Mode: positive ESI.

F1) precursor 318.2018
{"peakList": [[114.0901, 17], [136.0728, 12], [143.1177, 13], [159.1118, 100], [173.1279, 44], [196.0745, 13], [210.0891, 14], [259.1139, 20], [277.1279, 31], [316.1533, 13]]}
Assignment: Best ion formula, uncertain: C14H28N3O5+. This scan alone may not settle the call. Retention 146 s.

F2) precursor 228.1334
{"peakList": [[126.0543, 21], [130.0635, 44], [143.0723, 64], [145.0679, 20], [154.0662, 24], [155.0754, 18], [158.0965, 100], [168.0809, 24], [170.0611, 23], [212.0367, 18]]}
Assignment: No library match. No confident formula. Retention 149 s.

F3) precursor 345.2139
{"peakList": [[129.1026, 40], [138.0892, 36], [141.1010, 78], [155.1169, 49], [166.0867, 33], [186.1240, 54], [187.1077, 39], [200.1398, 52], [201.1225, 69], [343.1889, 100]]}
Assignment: Likely formula C15H28N4O5 ([M+H]+, ion C15H29N4O5+). This scan alone may not settle the call. Retention 149 s.
Peak assignments: 129.1026 C6H13N2O+; 138.0892 C3H12N3O3+; 166.0867 C9H12NO2+ loss of C6H17N3O3; 186.1240 C8H16N3O2+ loss of C7H13NO3; 187.1077 C8H15N2O3+ loss of C7H14N2O2; 200.1398 C9H18N3O2+ loss of C6H11NO3; 201.1225 C9H17N2O3+ loss of C6H12N2O2

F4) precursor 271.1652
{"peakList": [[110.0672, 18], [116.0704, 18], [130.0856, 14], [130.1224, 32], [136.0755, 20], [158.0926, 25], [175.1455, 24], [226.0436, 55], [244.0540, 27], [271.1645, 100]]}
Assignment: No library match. No confident formula. Fragments with one fitting formula: 116.0704 C5H10NO2+. Retention 149 s.

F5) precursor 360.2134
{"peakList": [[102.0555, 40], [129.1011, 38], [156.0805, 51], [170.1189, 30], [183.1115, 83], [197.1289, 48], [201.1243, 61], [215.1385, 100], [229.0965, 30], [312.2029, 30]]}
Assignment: Likely formula C16H29N3O6 ([M+H]+, ion C16H30N3O6+). This scan alone may not settle the call. Retention 152 s.
Peak assignments: 102.0555 C4H8NO2+; 129.1011 C6H13N2O+; 156.0805 C11H10N+; 170.1189 C9H16NO2+ loss of C7H14N2O4; 197.1289 C10H17N2O2+ loss of C6H13NO4; 201.1243 C9H17N2O3+ loss of C7H13NO3; 215.1385 C10H19N2O3+ loss of C6H11NO3

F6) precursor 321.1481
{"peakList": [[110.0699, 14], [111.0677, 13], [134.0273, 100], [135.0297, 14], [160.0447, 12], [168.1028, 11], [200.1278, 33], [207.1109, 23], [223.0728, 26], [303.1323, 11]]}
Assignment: Best ion formula, uncertain: C13H25N2O5S+. Likely class: Carboxylic acids and derivatives. Retention 152 s.
Peak assignments: 134.0273 C4H8NO2S+ loss of C9H17NO3; 160.0447 C6H10NO2S+ loss of C7H15NO3; 168.1028 C9H14NO2+ loss of C4H11NO3S; 200.1278 C10H18NO3+ loss of C3H7NO2S

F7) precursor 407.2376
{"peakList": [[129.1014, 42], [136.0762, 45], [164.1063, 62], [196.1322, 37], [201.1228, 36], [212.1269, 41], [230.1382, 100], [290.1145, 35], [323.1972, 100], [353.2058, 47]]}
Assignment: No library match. No confident formula. Precursor loses 3 H2O to 353.2058. Retention 155 s.

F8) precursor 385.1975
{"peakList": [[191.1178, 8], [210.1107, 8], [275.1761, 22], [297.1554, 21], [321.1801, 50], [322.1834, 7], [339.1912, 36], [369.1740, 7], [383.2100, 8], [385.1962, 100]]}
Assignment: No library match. No confident formula. Precursor loses CH2O2 to 339.1912, CH2O2 + H2O to 321.1801. Retention 159 s.

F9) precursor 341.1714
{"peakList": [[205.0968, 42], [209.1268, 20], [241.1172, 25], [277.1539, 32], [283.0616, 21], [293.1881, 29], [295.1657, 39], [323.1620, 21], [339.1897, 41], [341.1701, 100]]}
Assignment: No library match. No confident formula. Precursor loses H2O to 323.1620, CH2O2 to 295.1657, CH2O2 + H2O to 277.1539, C5H8O4 to 209.1268. Retention 162 s.

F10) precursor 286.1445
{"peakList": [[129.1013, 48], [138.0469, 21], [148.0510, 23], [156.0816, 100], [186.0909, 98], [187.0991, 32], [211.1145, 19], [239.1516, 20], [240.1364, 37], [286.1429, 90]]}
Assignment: Best ion formula, uncertain: C17H20NO3+. Retention 163 s.

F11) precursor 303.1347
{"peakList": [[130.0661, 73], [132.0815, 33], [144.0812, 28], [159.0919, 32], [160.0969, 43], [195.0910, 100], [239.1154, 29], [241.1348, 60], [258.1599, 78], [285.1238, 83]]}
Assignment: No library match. No confident formula. Precursor loses H2O to 285.1238. Retention 166 s.

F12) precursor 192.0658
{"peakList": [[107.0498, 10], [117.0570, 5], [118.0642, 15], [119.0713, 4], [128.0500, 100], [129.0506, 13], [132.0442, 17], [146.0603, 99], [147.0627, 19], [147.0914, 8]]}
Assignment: Likely (2-oxo-2,3-dihydro-1H-indol-3-yl)acetic acid, O=C(O)CC1C(O)=Nc2ccccc21 (C10H9NO3, [M+H]+). Retention 169 s.
Peak assignments: 107.0498 C7H7O+ loss of C3H3NO2; 118.0642 C8H8N+ loss of C2H2O3; 128.0500 C9H6N+ loss of CH2O2 + H2O; 132.0442 C8H6NO+ loss of C2H4O2; 146.0603 C9H8NO+ loss of CH2O2
Candidates for C10H9NO3 [M+H]+, with the chance of each: (2-oxo-2,3-dihydro-1H-indol-3-yl)acetic acid, O=C(O)CC1C(O)=Nc2ccccc21, p=85%; not listed, p=15%

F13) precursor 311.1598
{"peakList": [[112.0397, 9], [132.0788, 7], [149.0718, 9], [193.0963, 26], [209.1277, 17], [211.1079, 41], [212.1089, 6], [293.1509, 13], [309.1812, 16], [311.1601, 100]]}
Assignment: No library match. Formula candidates: C15H23N2O5+ 0.32; C13H24N2NaO5+ 0.09. Precursor loses H2O to 293.1509. Retention 174 s.

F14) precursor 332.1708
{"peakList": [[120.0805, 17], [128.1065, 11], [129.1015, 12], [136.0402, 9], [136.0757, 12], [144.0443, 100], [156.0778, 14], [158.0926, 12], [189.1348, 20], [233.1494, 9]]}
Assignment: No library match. No confident formula. Retention 177 s.

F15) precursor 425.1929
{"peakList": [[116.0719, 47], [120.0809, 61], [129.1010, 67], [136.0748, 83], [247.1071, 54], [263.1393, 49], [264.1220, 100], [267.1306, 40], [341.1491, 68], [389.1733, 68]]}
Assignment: Likely formula C20H28N2O8 ([M+H]+, ion C20H29N2O8+). Likely class: Carboxylic acids and derivatives. This scan alone may not settle the call. Retention 179 s.
Peak assignments: 116.0719 C5H10NO2+; 120.0809 C8H10N+; 136.0748 C8H10NO+; 263.1393 C14H19N2O3+ loss of C6H10O5; 389.1733 C20H25N2O6+ loss of 2 H2O
Candidates for C20H28N2O8 [M+H]+, with the chance of each: O=C(CNC(Cc1ccccc1)C(=O)N1CCCC1C(=O)O)C(O)C(O)C(O)CO (in silico), p=16%; O=C(O)C1CCCN1C(=O)C(Cc1ccccc1)NCC1(O)OC(CO)C(O)C1O (in silico), p=3%; not listed, p=81%

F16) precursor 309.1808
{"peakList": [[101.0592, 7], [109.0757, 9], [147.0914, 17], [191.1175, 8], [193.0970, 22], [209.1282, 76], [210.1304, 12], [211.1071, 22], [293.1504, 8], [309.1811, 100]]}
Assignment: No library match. Formula candidates: C16H25N2O4+ 0.67. Top candidate: [M+H]+ of C16H24N2O4. If C16H25N2O4+: fragments: 293.1504 C15H21N2O4+, 211.1071 C10H15N2O3+, 209.1282 C11H17N2O2+, 193.0970 C10H13N2O2+, 191.1175 C11H15N2O+, 147.0914 C9H11N2+, 109.0757 C6H9N2+, 101.0592 C5H9O2+. Retention 180 s.

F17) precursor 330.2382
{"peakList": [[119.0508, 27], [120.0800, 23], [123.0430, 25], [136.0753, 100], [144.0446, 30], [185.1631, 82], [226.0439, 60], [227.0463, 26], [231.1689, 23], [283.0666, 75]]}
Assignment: Best ion formula, uncertain: C16H32N3O4+. This scan alone may not settle the call. Retention 182 s.

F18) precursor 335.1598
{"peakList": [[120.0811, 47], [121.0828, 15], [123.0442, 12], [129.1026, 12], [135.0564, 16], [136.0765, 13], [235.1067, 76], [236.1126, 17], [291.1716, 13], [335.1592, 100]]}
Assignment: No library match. No confident formula. Precursor loses CO2 to 291.1716. Retention 183 s.

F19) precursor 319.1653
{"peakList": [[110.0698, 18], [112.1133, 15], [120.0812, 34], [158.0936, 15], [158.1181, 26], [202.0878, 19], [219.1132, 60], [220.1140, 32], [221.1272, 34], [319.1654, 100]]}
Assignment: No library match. No confident formula. Fragments with one fitting formula: 112.1133 C7H14N+. Retention 184 s.

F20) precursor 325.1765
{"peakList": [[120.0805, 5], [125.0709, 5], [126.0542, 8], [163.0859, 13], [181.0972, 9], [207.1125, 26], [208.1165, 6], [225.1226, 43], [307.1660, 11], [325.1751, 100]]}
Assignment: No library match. Formula candidates: C16H25N2O5+ 0.46. Precursor loses H2O to 307.1660. Retention 185 s.

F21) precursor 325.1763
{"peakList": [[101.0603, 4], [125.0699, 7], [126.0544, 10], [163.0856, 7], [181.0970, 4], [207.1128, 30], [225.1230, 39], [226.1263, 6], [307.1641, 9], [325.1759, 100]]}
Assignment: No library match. Formula candidates: C16H25N2O5+ 0.41. Precursor loses H2O to 307.1641. Retention 188 s.

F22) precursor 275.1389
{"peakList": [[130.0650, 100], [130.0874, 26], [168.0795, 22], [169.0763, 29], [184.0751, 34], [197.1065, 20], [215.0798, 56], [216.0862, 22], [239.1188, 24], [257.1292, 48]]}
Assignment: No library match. No confident formula. Precursor loses H2O to 257.1292, 2 H2O to 239.1188, C3H9NO2 to 184.0751. Retention 190 s.

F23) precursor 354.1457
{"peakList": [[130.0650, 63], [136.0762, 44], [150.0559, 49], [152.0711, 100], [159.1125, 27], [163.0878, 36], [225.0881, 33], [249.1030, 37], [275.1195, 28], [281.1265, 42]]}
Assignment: Likely formula C19H19N3O4 ([M+H]+, ion C19H20N3O4+). Retention 190 s.
Peak assignments: 130.0650 C9H8N+; 136.0762 C8H10NO+; 150.0559 C8H8NO2+; 152.0711 C8H10NO2+; 163.0878 C9H11N2O+ loss of C10H9NO3; 225.0881 C10H13N2O4+ loss of C9H7N; 249.1030 C16H13N2O+ loss of C3H7NO3; 275.1195 C18H15N2O+ loss of CH5NO3
Candidates for C19H19N3O4 [M+H]+, with the chance of each: Cc1ncc(CO)c(C2NC(C(=O)O)Cc3c2[nH]c2ccccc32)c1O, p=46%; Cc1ncc(CO)c(C=NC(Cc2c[nH]c3ccccc23)C(=O)O)c1O, p=9%; O=C(O)C1=CC(=CC=NC(Cc2c[nH]c3ccccc23)C(=O)O)CCN1, p=3%; not listed, p=42%

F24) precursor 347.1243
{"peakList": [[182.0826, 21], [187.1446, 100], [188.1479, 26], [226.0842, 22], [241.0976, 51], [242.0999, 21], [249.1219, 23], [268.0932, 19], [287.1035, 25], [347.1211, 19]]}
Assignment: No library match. Formula candidates: C17H19N2O6+ 0.70. Top candidate: [M+H]+ of C17H18N2O6. If C17H19N2O6+: assigned ions: 287.1035 C15H15N2O4+, 249.1219 C13H17N2O3+, 241.0976 C14H13N2O2+, 182.0826 C9H12NO3+. Precursor loses C2H4O2 to 287.1035. Retention 196 s.

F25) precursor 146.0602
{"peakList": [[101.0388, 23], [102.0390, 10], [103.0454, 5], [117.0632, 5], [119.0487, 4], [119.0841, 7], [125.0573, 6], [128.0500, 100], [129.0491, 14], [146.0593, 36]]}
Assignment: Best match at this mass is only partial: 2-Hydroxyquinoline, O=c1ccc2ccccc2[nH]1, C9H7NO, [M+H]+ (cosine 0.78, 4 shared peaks). Formula candidates: C9H8NO+ 0.96. Top candidate: [M+H]+ of C9H7NO. If C9H8NO+: assigned ions: 128.0500 C9H6N+, 119.0487 C8H7O+, 101.0388 C8H5+. Precursor loses H2O to 128.0500, CH3NO to 101.0388. Retention 201 s.

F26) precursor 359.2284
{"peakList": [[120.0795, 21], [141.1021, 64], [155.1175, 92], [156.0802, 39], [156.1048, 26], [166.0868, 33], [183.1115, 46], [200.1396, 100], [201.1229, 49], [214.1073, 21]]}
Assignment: [M+H]+ of C16H30N4O5; a weak lead is Asn-Ile-Leu, CCC(C)C(NC(=O)C(N)CC(N)=O)C(=O)NC(CC(C)C)C(=O)O or something close to it. Retention 202 s.
Peak assignments: 141.1021 C7H13N2O+; 155.1175 C8H15N2O+; 156.0802 C11H10N+; 166.0868 C9H12NO2+ loss of C7H19N3O3; 183.1115 C4H15N4O4+ loss of C12H16O; 200.1396 C9H18N3O2+ loss of C7H13NO3; 201.1229 C9H17N2O3+ loss of C7H14N2O2

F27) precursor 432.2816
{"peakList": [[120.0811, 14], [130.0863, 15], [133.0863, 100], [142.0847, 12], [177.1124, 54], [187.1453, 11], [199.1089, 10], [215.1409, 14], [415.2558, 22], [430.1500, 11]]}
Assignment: Likely Nonaethylene glycol, OCCOCCOCCOCCOCCOCCOCCOCCOCCO (C18H38O10, [M+NH4]+). This scan alone may not settle the call. Retention 204 s.
Peak assignments: 133.0863 C6H13O3+; 177.1124 C8H17O4+; 415.2558 C18H39O10+ loss of NH3
Candidates for C18H38O10 [M+NH4]+, with the chance of each: Nonaethylene glycol, OCCOCCOCCOCCOCCOCCOCCOCCOCCO, p=80%; not listed, p=20%

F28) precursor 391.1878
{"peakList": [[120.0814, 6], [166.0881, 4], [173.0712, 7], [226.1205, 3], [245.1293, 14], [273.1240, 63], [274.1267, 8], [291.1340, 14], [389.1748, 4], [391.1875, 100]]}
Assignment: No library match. Formula candidates: C20H27N2O6+ 0.19. Precursor loses C6H10O4 to 245.1293. Retention 207 s.

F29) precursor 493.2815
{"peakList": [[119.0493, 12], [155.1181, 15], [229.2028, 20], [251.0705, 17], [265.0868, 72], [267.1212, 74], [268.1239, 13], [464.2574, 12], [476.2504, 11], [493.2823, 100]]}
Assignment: Likely formula C28H36N4O4 ([M+H]+, ion C28H37N4O4+). This scan alone may not settle the call. Retention 208 s.
Peak assignments: 119.0493 C8H7O+; 155.1181 C8H15N2O+; 229.2028 C11H25N4O+; 251.0705 C16H11O3+; 265.0868 C17H13O3+; 267.1212 C21H15+; 464.2574 C27H34N3O4+ loss of CH3N; 493.2823 C28H37N4O4+ (precursor)
Candidates for C28H36N4O4 [M+H]+, with the chance of each: O=C1C2c3cc(ccc3OC2c2ccc(O)cc2)C2CC(O)=NCCCN1CCCCNCCCN2, p=22%; O=C1CC2NCCCNCCCCN(CCCN1)C(=O)C=Cc1ccc(O)c(c1)Oc1ccc2cc1, p=12%; O=C1CC2NCCCNCCCCN(CCCN1)C(=O)C1c3c(cccc32)OC1c1ccc(O)cc1, p=12%; not listed, p=54%

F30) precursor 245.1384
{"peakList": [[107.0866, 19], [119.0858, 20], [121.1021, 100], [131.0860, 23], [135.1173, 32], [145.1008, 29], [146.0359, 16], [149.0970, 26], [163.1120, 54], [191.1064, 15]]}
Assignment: Likely formula C12H20O5 ([M+H]+, ion C12H21O5+). Retention 209 s.
Peak assignments: 107.0866 C8H11+ loss of C4H10O5; 119.0858 C9H11+ loss of C3H10O5; 121.1021 C9H13+ loss of C3H8O5; 131.0860 C10H11+ loss of C2H10O5; 135.1173 C10H15+ loss of C2H6O5; 145.1008 C11H13+ loss of CH8O5; 149.0970 C10H13O+ loss of C2H8O4; 163.1120 C11H15O+ loss of CH6O4; 191.1064 C12H15O2+ loss of 3 H2O

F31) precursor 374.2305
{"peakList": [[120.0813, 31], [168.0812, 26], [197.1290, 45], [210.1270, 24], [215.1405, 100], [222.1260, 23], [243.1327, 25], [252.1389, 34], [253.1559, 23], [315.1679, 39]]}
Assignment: Likely formula C17H31N3O6 ([M+H]+, ion C17H32N3O6+). This scan alone may not settle the call. Retention 212 s.
Peak assignments: 120.0813 C8H10N+; 168.0812 C12H10N+; 197.1290 C10H17N2O2+ loss of C7H15NO4; 215.1405 C10H19N2O3+ loss of C7H13NO3; 243.1327 C11H19N2O4+ loss of C6H13NO2; 253.1559 C13H21N2O3+ loss of C4H11NO3

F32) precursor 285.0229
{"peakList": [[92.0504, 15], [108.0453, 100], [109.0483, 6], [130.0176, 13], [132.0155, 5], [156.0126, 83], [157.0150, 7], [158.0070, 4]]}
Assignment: Likely Sulfachloropyridazine, Nc1ccc(S(=O)(=O)Nc2ccc(Cl)nn2)cc1 (C10H9ClN4O2S, [M+H]+). Likely class: Benzene and substituted derivatives. Retention 213 s.
Peak assignments: 92.0504 C6H6N+ loss of C4H4ClN3O2S; 108.0453 C6H6NO+ loss of C4H4ClN3OS; 130.0176 C4H5ClN3+ loss of C6H5NO2S; 156.0126 C6H6NO2S+ loss of C4H4ClN3
Candidates for C10H9ClN4O2S [M+H]+, with the chance of each: Sulfachloropyridazine, Nc1ccc(S(=O)(=O)Nc2ccc(Cl)nn2)cc1, p=89%; Sulfaclozine, Nc1ccc(S(=O)(=O)Nc2cncc(Cl)n2)cc1, p=4%; not listed, p=7%

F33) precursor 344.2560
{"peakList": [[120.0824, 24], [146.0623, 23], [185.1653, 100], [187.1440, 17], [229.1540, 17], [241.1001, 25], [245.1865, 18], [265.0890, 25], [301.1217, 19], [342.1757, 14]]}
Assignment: Composition C17H34N3O4+; not identified further. This scan alone may not settle the call. Retention 214 s.
Peak assignments: 120.0824 C8H10N+; 146.0623 C9H8NO+ loss of C8H26N2O3; 185.1653 C10H21N2O+ loss of C7H13NO3; 187.1440 C9H19N2O2+ loss of C8H15NO2; 229.1540 C11H21N2O3+ loss of C6H13NO; 245.1865 C12H25N2O3+ loss of C5H9NO
Candidates for C17H33N3O4 [M+H]+, with the chance of each: Val-Ile-Ile, CCC(C)C(NC(=O)C(NC(=O)C(N)C(C)C)C(C)CC)C(=O)O, p=17%; Val-Leu-Ile, CCC(C)C(NC(=O)C(CC(C)C)NC(=O)C(N)C(C)C)C(=O)O, p=12%; Val-Ile-Leu, CCC(C)C(NC(=O)C(N)C(C)C)C(=O)NC(CC(C)C)C(=O)O, p=5%; not listed, p=66%

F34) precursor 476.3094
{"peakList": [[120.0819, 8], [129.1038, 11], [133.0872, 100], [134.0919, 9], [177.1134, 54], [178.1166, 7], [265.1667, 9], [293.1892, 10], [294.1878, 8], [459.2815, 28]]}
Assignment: Likely decaethylene glycol, OCCOCCOCCOCCOCCOCCOCCOCCOCCOCCO (C20H42O11, [M+NH4]+). Likely class: Organooxygen compounds. Retention 215 s.
Peak assignments: 133.0872 C6H13O3+; 177.1134 C8H17O4+; 459.2815 C20H43O11+ loss of NH3
Candidates for C20H42O11 [M+NH4]+, with the chance of each: decaethylene glycol, OCCOCCOCCOCCOCCOCCOCCOCCOCCOCCO, p=80%; not listed, p=20%

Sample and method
Listed for the study as a whole: Homo sapiens, Rattus norvegicus
Acquired on: maXis
Preparation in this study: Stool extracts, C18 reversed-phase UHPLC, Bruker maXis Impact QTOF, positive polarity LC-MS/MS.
Run details: method: C18 RP-UHPLC, positive mode, Bruker maXis Impact; material: stool
Title: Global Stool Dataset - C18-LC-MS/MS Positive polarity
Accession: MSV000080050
